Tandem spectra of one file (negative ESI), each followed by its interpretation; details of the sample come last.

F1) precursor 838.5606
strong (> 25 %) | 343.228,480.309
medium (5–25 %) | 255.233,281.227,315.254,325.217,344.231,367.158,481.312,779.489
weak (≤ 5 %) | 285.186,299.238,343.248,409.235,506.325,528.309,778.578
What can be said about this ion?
Probably PC 36:5, C44H78NO8P, as [M+CH3COO]-. Collision energy 35.
Peaks:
255.233 C16H31O2-
281.227 C21H29-
299.238 C21H31O-
315.254 C18H35O4-
325.217 C22H29O2-
343.228 C22H31O3-
343.248 C19H35O5-
480.309 C23H47NO7P-
779.489 C43H72O10P- (C3H9N lost)

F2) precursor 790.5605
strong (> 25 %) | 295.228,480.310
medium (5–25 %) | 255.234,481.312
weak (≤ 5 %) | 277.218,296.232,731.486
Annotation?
Probably PC 34:1;O2, C42H82NO10P, as [M-H]-. Collision energy 35.
Peaks:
255.234 C16H31O2-
295.228 C18H31O3-
480.310 C23H47NO7P-
731.486 C39H72O10P- (C3H9N lost)

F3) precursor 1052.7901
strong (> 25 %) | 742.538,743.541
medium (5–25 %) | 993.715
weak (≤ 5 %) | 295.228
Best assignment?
Ion formula probably C60H111NO11P-. Collision energy 35.
Peaks:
742.538 C41H77NO8P-
993.715 C57H102O11P- (C3H9N lost)

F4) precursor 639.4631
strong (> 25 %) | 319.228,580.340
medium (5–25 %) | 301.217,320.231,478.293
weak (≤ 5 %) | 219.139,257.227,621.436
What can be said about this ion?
Ion formula probably C40H63O6-. Some main peaks are unassigned, so the spectrum may be mixed. Collision energy 35.

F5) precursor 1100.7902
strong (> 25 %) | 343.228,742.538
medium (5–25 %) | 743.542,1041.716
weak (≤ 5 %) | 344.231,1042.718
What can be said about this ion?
Ion formula probably C64H111NO11P-. Collision energy 35.
Peaks:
343.228 C22H31O3-
742.538 C41H77NO8P-
1041.716 C61H102O11P- (C3H9N lost)

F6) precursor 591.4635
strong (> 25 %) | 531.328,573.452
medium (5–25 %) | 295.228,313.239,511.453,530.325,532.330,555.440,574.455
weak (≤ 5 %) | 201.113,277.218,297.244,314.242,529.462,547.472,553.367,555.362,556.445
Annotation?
Ion formula probably C36H63O6-. Collision energy 35.
Possible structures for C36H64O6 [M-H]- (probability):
calamistrin E, CCCCCCCCCC=CCCC(O)C1CCC(C(O)CCCCCCCCCC(O)CCC2=CC(C)OC2=O)O1: 0.11
not listed: 0.89
Peaks:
277.218 C18H29O2-
295.228 C18H31O3-
313.239 C18H33O4-
511.453 C35H59O2- (CH4O4 lost)
573.452 C36H61O5- (H2O lost)

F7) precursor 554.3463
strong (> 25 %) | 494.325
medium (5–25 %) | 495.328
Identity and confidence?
Ion formula probably C26H53NO9P-. Collision energy 35.
Peaks:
494.325 C24H49NO7P- (C2H4O2 lost)

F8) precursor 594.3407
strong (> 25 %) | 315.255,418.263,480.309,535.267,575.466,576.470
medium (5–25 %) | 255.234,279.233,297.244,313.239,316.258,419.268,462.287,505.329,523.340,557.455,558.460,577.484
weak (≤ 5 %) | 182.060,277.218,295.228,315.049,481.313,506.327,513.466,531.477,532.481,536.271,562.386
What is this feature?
Ion formula C28H53NO10P-; adduct and structure open. This scan alone may not settle the call. Collision energy 35.
Peaks:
255.234 C16H31O2-
277.218 C18H29O2-
279.233 C18H31O2-
295.228 C18H31O3-
297.244 C18H33O3-
313.239 C18H33O4-
315.255 C18H35O4-
418.263 C25H39O3P-•
462.287 C26H40NO6- (C2H13O4P lost)
480.309 C23H47NO7P- (C5H6O3 lost)
505.329 C26H50O7P- (C2H3NO3 lost)
506.327 C25H49NO7P- (C3H4O3 lost)
523.340 C26H52O8P- (C2HNO2 lost)
535.267 C25H44O10P- (C3H9N lost)

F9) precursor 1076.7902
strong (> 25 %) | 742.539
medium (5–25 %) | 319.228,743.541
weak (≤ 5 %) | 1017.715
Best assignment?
Ion formula probably C62H111NO11P-. Collision energy 35.
Peaks:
319.228 C20H31O3-
742.539 C41H77NO8P-
1017.715 C59H102O11P- (C3H9N lost)

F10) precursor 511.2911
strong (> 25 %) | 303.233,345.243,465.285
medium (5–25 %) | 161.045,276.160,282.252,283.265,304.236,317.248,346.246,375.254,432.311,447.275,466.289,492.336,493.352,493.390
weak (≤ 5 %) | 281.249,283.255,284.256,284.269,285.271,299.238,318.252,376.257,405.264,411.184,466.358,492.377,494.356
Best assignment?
Ion formula probably C27H43O9-. Collision energy 35.
Peaks:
161.045 C6H9O5-
303.233 C20H31O2-
317.248 C21H33O2- (C6H10O7 lost)
345.243 C22H33O3- (C5H10O6 lost)
375.254 C23H35O4- (C4H8O5 lost)
447.275 C26H39O6- (CH2O2 + H2O lost)
465.285 C26H41O7- (CH2O2 lost)

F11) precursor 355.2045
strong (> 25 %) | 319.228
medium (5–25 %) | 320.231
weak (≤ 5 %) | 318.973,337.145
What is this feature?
C20H32ClO3-; most likely C20H32O3 as [M+Cl]-. No structure assigned. Collision energy 35.
Possible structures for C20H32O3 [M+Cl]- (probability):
Isocupressic acid, C=C1CCC2C(C)(C(=O)O)CCCC2(C)C1CCC(C)=CCO: 0.05
14-(4-hydroxyphenyl)tetradecanoic acid, O=C(O)CCCCCCCCCCCCCc1ccc(O)cc1: 0.05
not listed: 0.90
Peaks:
319.228 C20H31O3- (HCl lost)

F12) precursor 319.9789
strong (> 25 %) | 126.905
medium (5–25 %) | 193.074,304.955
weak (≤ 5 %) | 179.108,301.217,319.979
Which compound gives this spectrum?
Likely inorganic or metal-containing ion. Collision energy 35.

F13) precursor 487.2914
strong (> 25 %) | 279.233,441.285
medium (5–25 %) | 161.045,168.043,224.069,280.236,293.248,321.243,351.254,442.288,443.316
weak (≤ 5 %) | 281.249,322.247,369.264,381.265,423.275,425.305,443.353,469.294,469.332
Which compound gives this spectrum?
Ion formula probably C25H43O9-. Collision energy 35.
Peaks:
161.045 C6H9O5-
168.043 C8H8O4-•
224.069 C11H12O5-•
279.233 C18H31O2-
293.248 C19H33O2- (C6H10O7 lost)
321.243 C20H33O3- (C5H10O6 lost)
351.254 C21H35O4- (C4H8O5 lost)
369.264 C21H37O5- (C4H6O4 lost)
441.285 C24H41O7- (CH2O2 lost)

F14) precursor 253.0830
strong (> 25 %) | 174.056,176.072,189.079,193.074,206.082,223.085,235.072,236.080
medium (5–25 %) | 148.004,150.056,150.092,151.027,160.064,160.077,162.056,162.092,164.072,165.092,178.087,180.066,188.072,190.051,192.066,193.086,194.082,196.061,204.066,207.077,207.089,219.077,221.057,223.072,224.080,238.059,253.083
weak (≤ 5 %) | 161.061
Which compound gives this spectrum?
Ion formula C11H13N2O5-; adduct and structure open. Class: Benzene and substituted derivatives. Collision energy 35.
Peaks:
150.056 C8H8NO2- (C3H5NO3 lost)
150.092 C9H12NO- (C2HNO4 lost)
160.077 C10H10NO- (CH3NO4 lost)
161.061 C10H9O2- (CH4N2O3 lost)
162.056 C9H8NO2- (C2H5NO3 lost)
162.092 C10H12NO- (CHNO4 lost)
164.072 C9H10NO2- (C2H3NO3 lost)
165.092 C10H13O2- (CN2O3 lost)
174.056 C10H8NO2- (CH5NO3 lost)
176.072 C10H10NO2- (CH3NO3 lost)
178.087 C10H12NO2- (CHNO3 lost)
180.066 C9H10NO3- (C2H3NO2 lost)
190.051 C10H8NO3- (CH5NO2 lost)
192.066 C10H10NO3- (CH3NO2 lost)
193.074 C10H11NO3-•
194.082 C10H12NO3- (CHNO2 lost)
196.061 C9H10NO4- (C2H3NO lost)
207.077 C10H11N2O3- (CH2O2 lost)
221.057 C10H9N2O4- (CH4O lost)
223.072 C10H11N2O4- (CH2O lost)
224.080 C10H12N2O4-•
235.072 C11H11N2O4- (H2O lost)
236.080 C11H12N2O4-•
253.083 C11H13N2O5- precursor

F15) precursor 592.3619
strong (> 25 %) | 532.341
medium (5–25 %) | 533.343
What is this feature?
Ion formula probably C29H55NO9P-. Collision energy 35.
Peaks:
532.341 C27H51NO7P- (C2H4O2 lost)

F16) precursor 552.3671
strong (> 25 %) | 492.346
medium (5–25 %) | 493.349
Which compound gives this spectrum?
Ion formula probably C27H55NO8P-. Collision energy 35.
Peaks:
492.346 C25H51NO6P- (C2H4O2 lost)
